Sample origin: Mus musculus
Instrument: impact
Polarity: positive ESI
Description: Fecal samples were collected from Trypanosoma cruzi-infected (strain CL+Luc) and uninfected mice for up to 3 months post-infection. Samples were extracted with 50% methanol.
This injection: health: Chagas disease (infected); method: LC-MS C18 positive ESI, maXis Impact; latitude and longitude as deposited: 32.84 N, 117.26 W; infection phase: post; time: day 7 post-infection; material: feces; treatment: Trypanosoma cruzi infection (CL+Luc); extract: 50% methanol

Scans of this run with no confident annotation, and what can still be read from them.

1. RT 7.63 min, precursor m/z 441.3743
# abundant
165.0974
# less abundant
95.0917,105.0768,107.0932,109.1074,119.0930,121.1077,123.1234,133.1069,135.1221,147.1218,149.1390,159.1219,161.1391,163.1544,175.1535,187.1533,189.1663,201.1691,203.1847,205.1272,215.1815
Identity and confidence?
Ion formula probably C30H49O2+. Much of the strong signal is not assigned to this ion.

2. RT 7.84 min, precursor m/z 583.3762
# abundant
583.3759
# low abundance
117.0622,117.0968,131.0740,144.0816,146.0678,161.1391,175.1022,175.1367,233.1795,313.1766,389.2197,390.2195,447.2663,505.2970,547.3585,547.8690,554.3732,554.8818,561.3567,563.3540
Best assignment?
Precursor loses 2 H2O to 547.3585. Low-mass fragments fit 144.0816 C10H10N+. No confident formula. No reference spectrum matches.

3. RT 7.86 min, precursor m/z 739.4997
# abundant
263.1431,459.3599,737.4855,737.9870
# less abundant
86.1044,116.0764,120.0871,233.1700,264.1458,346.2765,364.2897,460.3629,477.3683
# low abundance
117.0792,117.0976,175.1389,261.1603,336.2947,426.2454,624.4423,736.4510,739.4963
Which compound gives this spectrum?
Ion formula probably C42H67N4O7+. This scan alone may not settle the call.

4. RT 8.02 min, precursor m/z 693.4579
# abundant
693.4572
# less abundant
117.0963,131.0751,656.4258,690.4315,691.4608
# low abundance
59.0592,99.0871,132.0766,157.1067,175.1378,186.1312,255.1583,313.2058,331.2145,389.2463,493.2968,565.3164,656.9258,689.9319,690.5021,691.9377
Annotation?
Low-mass fragments fit 59.0592 C2H7N2+. No confident formula. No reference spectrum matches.

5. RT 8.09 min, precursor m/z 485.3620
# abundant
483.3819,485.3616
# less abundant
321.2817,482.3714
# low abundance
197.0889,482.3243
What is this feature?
Composition C29H50NaO4+; not identified further. Another ion of the same compound would help confirm this.

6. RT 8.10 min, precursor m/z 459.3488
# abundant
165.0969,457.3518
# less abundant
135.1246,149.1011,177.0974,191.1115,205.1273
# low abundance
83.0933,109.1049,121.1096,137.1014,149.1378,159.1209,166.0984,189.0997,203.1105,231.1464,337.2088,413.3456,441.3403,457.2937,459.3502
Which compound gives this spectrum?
Composition C29H47O4+; not identified further. This scan alone may not settle the call. Much of the strong signal is not assigned to this ion.

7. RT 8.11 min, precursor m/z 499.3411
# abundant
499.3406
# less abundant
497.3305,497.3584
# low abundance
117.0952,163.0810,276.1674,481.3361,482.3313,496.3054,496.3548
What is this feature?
Likely formula C29H48O5 ([M+Na]+, ion C29H48NaO5+).

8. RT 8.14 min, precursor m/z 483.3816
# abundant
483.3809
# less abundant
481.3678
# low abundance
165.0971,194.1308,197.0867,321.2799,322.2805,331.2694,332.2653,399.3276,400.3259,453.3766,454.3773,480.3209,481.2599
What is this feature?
Ion formula probably C30H52NaO3+. This scan alone may not settle the call.
